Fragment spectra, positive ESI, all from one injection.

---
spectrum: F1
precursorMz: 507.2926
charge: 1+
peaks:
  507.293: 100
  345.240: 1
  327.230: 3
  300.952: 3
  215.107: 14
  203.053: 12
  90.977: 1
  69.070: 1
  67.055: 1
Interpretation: Tentative composition C26H44NaO8+. Estimated probability 0.51. Eluted at 426 s. Energy setting: 40.
Structure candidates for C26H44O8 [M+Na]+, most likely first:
- C=C1C(OC2OC(CO)C(O)C(O)C2O)CC2C(C)(C)C(O)CCC2(C)C1CCC(C)=CCO 15%
- other 85%
Peaks:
- m/z 67.055 C5H7+
- m/z 69.070 C5H9+
- m/z 203.053 C6H12NaO6+
- m/z 215.107 C14H15O2+
- m/z 327.230 C20H32NaO2+
- m/z 345.240 C20H34NaO3+
- m/z 507.293 C26H44NaO8+ (precursor)

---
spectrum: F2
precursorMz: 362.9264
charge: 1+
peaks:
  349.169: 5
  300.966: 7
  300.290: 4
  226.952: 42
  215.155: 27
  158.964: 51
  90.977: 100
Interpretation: Likely inorganic or metal-containing ion. Estimated probability 0.80. The spectrum may be mixed. Eluted at 426 s. Energy setting: 40.

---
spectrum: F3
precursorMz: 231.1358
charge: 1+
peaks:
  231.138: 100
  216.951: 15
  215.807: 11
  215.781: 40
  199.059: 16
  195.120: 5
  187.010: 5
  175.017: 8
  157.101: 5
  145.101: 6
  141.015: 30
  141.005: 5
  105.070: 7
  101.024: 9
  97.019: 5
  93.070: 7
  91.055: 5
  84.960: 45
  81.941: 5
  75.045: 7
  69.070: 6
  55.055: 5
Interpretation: Low-mass fragments fit 105.070 C8H9+, 101.024 C4H5O3+, 93.070 C7H9+, 91.055 C7H7+, 75.045 C3H7O2+, 69.070 C5H9+, 55.055 C4H7+. Eluted at 427 s. Energy setting: 40.

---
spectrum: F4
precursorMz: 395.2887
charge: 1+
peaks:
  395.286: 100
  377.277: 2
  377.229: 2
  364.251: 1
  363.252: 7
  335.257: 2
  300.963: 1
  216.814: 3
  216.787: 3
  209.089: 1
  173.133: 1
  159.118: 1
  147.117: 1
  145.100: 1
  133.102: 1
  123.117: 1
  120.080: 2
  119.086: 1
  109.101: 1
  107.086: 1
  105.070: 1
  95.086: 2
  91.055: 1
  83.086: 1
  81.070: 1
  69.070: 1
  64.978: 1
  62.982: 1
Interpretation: Low-mass fragments fit 173.133 C13H17+, 159.118 C12H15+, 147.117 C11H15+, 133.102 C10H13+, 123.117 C9H15+, 120.080 C8H10N+, 119.086 C9H11+, 109.101 C8H13+, 107.086 C8H11+, 105.070 C8H9+, 95.086 C7H11+, 91.055 C7H7+, 83.086 C6H11+, 81.070 C6H9+, 69.070 C5H9+. The spectrum may be mixed. Eluted at 428 s. Energy setting: 40.

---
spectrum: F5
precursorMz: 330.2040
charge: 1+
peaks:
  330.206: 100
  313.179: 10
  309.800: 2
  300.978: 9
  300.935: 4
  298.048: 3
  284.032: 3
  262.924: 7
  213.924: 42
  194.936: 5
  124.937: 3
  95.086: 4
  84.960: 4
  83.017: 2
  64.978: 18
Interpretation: Tentative composition C18H29NNaO3+. This ion alone may not settle the call. Eluted at 427 s. Energy setting: 40.

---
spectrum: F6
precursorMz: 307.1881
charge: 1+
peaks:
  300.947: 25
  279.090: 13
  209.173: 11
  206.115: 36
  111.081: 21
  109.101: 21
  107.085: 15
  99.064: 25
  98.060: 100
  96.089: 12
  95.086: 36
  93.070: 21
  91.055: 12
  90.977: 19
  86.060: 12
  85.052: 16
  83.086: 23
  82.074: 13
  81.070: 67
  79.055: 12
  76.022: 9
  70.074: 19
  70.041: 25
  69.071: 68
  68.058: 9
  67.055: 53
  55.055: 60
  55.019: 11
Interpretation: Tentative composition C16H28NaO4+. Estimated probability 0.77. The spectrum may be mixed. Eluted at 425 s. Energy setting: 40.
Peaks:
- m/z 55.019 C3H3O+
- m/z 55.055 C4H7+
- m/z 67.055 C5H7+
- m/z 69.071 C5H9+
- m/z 79.055 C6H7+
- m/z 81.070 C6H9+
- m/z 83.086 C6H11+
- m/z 91.055 C7H7+
- m/z 93.070 C7H9+
- m/z 95.086 C7H11+
- m/z 107.085 C8H11+
- m/z 109.101 C8H13+
- m/z 111.081 C7H11O+

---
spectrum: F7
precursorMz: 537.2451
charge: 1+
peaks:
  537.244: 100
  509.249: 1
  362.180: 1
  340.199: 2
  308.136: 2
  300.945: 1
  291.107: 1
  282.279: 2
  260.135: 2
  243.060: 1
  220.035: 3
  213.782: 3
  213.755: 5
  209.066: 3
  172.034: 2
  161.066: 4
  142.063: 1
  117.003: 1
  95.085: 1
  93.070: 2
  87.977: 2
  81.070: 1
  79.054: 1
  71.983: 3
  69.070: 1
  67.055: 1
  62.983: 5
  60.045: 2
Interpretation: Low-mass fragments fit 95.085 C7H11+, 93.070 C7H9+, 81.070 C6H9+, 79.054 C6H7+, 69.070 C5H9+, 67.055 C5H7+, 60.045 C2H6NO+. Eluted at 426 s. Energy setting: 40.

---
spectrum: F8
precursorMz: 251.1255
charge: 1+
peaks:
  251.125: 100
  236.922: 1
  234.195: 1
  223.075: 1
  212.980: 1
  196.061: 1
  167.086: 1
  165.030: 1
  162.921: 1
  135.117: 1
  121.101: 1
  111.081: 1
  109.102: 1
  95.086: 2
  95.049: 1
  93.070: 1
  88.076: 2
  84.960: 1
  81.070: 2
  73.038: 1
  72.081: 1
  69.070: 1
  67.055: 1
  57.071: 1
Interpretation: Ion formula C12H20NaO4+; adduct and structure open. A better scan would help confirm this. Eluted at 427 s. Energy setting: 40.

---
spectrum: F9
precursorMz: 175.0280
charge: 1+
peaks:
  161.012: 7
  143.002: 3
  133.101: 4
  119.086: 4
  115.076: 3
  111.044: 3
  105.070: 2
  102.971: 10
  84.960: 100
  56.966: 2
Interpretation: Likely inorganic or metal-containing ion. Estimated probability 0.80. Eluted at 428 s. Energy setting: 40.

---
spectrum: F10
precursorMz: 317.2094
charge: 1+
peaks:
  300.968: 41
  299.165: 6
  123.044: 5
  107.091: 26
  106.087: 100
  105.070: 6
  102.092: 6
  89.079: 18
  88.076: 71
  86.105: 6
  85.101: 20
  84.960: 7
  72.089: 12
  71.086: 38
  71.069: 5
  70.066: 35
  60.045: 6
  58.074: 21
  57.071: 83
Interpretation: Low-mass fragments fit 106.087 C4H12NO2+, 105.070 C8H9+, 102.092 C5H12NO+, 88.076 C4H10NO+, 85.101 C6H13+, 71.086 C5H11+, 70.066 C4H8N+, 60.045 C2H6NO+, 57.071 C4H9+. The spectrum may be mixed. Eluted at 427 s. Energy setting: 40.

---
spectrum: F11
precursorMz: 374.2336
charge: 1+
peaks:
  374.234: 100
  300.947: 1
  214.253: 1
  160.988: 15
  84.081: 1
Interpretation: [M+Na]+ of C17H37NO4S; probably dodecyl-(2-hydroxy-3-sulfopropyl)-dimethylazanium, CCCCCCCCCCCC[N+](C)(C)CC(O)CS(=O)(=O)[O-] or a near isomer. Estimated probability 0.75. Eluted at 426 s. Energy setting: 40.
Structure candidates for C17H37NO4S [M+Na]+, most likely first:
- dodecyl-(2-hydroxy-3-sulfopropyl)-dimethylazanium, CCCCCCCCCCCC[N+](C)(C)CC(O)CS(=O)(=O)[O-] 75%
- other 25%
Peaks:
- m/z 84.081 C5H10N+
- m/z 160.988 C3H6NaO4S+
- m/z 214.253 C14H32N+
- m/z 374.234 C17H37NNaO4S+ (precursor)

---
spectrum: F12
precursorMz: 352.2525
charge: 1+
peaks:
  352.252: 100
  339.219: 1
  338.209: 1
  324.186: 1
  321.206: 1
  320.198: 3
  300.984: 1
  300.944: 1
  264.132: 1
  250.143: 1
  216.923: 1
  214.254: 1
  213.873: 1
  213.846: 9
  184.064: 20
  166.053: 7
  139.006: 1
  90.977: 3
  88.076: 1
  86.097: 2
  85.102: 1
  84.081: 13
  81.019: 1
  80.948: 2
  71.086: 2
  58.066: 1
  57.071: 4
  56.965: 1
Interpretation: [M+H]+ of C17H37NO4S; probably dodecyl-(2-hydroxy-3-sulfopropyl)-dimethylazanium, CCCCCCCCCCCC[N+](C)(C)CC(O)CS(=O)(=O)[O-] or a near isomer. This ion alone may not settle the call. Estimated probability 0.70. Eluted at 425 s. Energy setting: 40.
Peaks:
- m/z 57.071 C4H9+
- m/z 58.066 C3H8N+
- m/z 71.086 C5H11+
- m/z 81.019 CH5O4+
- m/z 84.081 C5H10N+
- m/z 85.102 C6H13+
- m/z 86.097 C5H12N+
- m/z 88.076 C4H10NO+
- m/z 166.053 C5H12NO3S+
- m/z 184.064 C5H14NO4S+
- m/z 214.254 C14H32N+
- m/z 352.252 C17H38NO4S+ (precursor)

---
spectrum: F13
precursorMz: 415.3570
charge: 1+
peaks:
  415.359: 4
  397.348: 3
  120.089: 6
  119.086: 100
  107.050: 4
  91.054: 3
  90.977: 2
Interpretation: Likely formula C28H46O2 ([M+H]+, ion C28H47O2+). Estimated probability 0.85. The spectrum may be mixed. Eluted at 426 s. Energy setting: 40.
Peaks:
- m/z 119.086 C9H11+
- m/z 415.359 C28H47O2+ (precursor)

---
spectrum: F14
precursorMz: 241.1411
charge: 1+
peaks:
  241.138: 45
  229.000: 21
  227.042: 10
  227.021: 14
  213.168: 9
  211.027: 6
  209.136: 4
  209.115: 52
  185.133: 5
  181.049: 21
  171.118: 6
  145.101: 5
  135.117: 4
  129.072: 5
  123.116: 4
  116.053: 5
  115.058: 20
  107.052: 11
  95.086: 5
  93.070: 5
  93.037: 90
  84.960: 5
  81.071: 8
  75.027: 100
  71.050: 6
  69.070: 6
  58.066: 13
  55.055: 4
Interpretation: Neutral losses: CH4O to 209.115. Low-mass fragments fit 71.050 C4H7O+, 69.070 C5H9+, 58.066 C3H8N+. The spectrum may be mixed. Eluted at 428 s. Energy setting: 40.

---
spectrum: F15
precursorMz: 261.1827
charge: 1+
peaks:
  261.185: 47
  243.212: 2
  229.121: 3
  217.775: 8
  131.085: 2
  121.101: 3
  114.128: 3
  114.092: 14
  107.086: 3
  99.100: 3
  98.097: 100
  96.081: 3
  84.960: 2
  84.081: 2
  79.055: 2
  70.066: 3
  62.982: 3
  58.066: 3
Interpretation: Low-mass fragments fit 114.092 C6H12NO+, 98.097 C6H12N+. The spectrum may be mixed. Eluted at 427 s. Energy setting: 40.

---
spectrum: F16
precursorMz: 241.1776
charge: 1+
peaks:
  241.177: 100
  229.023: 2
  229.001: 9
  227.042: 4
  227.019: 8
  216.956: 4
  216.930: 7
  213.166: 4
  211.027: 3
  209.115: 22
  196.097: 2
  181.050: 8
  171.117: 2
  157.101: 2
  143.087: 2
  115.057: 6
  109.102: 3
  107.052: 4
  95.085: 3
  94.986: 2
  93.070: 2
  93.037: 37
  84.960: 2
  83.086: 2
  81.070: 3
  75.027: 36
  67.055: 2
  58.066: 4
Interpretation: Low-mass fragments fit 95.085 C7H11+. The spectrum may be mixed. Eluted at 427 s. Energy setting: 40.

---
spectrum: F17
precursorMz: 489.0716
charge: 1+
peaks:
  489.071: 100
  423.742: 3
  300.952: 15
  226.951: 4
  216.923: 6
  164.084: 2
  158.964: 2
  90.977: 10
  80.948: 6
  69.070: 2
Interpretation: Likely inorganic or metal-containing ion. Estimated probability 0.80. Eluted at 427 s. Energy setting: 40.

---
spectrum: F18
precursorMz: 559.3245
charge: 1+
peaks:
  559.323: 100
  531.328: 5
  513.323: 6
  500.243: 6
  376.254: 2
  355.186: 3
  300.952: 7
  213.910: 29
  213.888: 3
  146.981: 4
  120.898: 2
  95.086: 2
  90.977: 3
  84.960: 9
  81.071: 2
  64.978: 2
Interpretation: Tentative composition C30H48NaO8+. Eluted at 427 s. Energy setting: 40.

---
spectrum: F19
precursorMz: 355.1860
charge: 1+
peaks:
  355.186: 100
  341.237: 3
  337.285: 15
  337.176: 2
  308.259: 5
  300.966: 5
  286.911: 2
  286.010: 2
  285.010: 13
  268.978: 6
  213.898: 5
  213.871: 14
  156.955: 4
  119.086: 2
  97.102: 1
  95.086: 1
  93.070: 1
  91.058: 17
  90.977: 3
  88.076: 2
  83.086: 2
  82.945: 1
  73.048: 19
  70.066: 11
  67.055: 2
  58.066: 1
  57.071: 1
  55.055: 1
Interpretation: Likely metal adduct ion. Estimated probability 0.85. The spectrum may be mixed. Eluted at 427 s. Energy setting: 40.

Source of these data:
Sample origin: Triticum aestivum
MS platform: Thermo Q Exactive HF-X Orbitrap
Extract: 80% methanol
Strain: Zhengmai 7698
Method: positive polarity, C18
Material: grain
Sample: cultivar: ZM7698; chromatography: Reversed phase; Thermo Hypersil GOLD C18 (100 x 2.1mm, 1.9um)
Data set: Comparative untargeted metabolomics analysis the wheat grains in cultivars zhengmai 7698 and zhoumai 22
